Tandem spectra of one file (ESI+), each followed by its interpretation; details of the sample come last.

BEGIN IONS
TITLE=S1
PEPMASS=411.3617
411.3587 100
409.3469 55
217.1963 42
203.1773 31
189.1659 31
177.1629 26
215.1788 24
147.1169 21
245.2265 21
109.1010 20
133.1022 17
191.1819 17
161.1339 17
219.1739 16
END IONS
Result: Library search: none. Formula: undetermined. Small ions: 147.1169 C11H15+, 109.1010 C8H13+. RT = 10.0 min

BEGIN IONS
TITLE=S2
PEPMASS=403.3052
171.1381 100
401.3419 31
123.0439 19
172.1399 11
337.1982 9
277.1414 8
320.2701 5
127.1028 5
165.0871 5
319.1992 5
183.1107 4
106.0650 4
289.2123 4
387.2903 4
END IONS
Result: [M+H]+ of C22H42O6; a weak lead is Triethylene glycol bis(2-ethylhexanoate), CCCCC(CC)C(=O)OCCOCCOCCOC(=O)C(CC)CCCC or something close to it. RT = 10.0 min.
Candidates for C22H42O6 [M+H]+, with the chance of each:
- Triethylene glycol bis(2-ethylhexanoate), CCCCC(CC)C(=O)OCCOCCOCCOC(=O)C(CC)CCCC, p=0.19
- 2-[2-[2-(2-ethylhexanoyloxy)ethoxy]ethoxy]ethyl octanoate, CCCCCCCC(=O)OCCOCCOCCOC(=O)C(CC)CCCC, p=0.03
- something else, p=0.78
Fragment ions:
- 171.1381 = C10H19O2+
- 123.0439 = C7H7O2+

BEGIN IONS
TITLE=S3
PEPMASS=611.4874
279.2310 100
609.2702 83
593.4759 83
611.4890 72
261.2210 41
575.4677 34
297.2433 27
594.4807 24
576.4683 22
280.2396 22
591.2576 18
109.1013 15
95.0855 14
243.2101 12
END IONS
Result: Best ion formula, uncertain: C36H67O7+. RT = 10.0 min.
Fragment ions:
- 611.4890 = C36H67O7+ (precursor)
- 593.4759 = C36H65O6+ loss of H2O
- 575.4677 = C36H63O5+ loss of 2 H2O
- 297.2433 = C18H33O3+
- 279.2310 = C18H31O2+
- 261.2210 = C18H29O+
- 243.2101 = C18H27+
- 109.1013 = C8H13+
- 95.0855 = C7H11+

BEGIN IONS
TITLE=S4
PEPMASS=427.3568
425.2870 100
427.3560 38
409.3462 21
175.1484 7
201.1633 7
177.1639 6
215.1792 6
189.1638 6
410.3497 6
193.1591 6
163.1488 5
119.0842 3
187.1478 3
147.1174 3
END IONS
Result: The ion is C29H47O2+. Much of the strong signal is not assigned to this ion. RT = 9.9 min

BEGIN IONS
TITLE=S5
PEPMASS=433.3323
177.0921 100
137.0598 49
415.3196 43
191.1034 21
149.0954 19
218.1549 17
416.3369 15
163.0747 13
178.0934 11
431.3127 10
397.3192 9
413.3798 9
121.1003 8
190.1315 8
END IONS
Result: Best ion formula, uncertain: C27H45O4+. RT = 9.9 min

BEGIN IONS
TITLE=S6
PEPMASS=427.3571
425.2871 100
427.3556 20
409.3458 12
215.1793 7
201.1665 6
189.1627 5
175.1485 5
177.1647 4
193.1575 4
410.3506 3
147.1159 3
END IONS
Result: The ion is C29H47O2+. A better scan would help confirm this. Much of the strong signal is not assigned to this ion. RT = 10.0 min

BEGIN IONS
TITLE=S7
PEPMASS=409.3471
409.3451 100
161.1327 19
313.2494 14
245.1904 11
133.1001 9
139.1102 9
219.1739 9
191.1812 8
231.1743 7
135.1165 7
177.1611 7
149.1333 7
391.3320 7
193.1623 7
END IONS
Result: Best ion formula, uncertain: C29H45O+. A better scan would help confirm this. RT = 9.9 min

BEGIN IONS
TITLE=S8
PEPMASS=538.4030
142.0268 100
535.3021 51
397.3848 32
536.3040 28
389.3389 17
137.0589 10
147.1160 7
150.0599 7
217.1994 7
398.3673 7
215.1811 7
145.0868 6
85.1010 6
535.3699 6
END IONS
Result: The ion is C31H57NO4P+. A better scan would help confirm this. RT = 10.0 min

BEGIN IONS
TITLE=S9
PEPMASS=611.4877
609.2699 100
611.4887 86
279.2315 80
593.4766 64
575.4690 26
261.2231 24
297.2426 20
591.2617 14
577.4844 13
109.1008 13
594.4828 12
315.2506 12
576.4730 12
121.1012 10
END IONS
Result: Best ion formula, uncertain: C36H67O7+. RT = 10.0 min.
Fragment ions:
- 611.4887 = C36H67O7+ (precursor)
- 593.4766 = C36H65O6+ loss of H2O
- 575.4690 = C36H63O5+ loss of 2 H2O
- 297.2426 = C18H33O3+
- 279.2315 = C18H31O2+
- 121.1012 = C9H13+
- 109.1008 = C8H13+

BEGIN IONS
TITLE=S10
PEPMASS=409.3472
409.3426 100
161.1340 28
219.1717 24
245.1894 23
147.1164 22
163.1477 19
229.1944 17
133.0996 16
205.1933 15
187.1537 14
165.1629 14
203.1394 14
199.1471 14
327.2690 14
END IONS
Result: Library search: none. Formula: undetermined. Small ions: 165.1629 C12H21+, 163.1477 C12H19+, 147.1164 C11H15+. RT = 9.9 min

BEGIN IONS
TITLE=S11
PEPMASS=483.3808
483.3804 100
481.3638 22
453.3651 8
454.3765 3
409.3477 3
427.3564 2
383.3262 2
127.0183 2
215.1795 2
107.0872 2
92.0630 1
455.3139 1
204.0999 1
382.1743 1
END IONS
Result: Best ion formula, uncertain: C30H52NaO3+. RT = 9.9 min

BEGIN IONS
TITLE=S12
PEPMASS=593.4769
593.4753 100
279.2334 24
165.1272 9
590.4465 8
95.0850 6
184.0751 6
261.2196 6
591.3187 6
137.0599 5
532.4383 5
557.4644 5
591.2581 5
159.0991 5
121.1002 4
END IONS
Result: Best ion formula, uncertain: C36H65O6+. Another ion of the same compound would help confirm this. RT = 10.0 min

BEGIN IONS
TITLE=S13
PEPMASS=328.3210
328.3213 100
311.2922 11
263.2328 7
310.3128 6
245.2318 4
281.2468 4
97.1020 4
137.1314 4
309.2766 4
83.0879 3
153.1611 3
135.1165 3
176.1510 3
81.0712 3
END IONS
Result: The ion is C20H42NO2+. RT = 9.9 min

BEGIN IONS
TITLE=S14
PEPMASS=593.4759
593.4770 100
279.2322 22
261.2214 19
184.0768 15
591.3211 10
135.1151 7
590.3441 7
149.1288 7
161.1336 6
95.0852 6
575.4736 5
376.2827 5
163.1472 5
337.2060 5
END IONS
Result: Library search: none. Formula: undetermined. Small ions: 163.1472 C12H19+, 95.0852 C7H11+. RT = 10.0 min

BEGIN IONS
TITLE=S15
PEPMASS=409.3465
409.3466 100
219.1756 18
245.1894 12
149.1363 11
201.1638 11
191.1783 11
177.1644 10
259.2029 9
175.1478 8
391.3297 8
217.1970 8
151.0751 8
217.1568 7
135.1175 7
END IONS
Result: Best ion formula, uncertain: C29H45O+. RT = 9.9 min

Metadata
Organism: Mus musculus
Mass spectrometer: maXis
Preparation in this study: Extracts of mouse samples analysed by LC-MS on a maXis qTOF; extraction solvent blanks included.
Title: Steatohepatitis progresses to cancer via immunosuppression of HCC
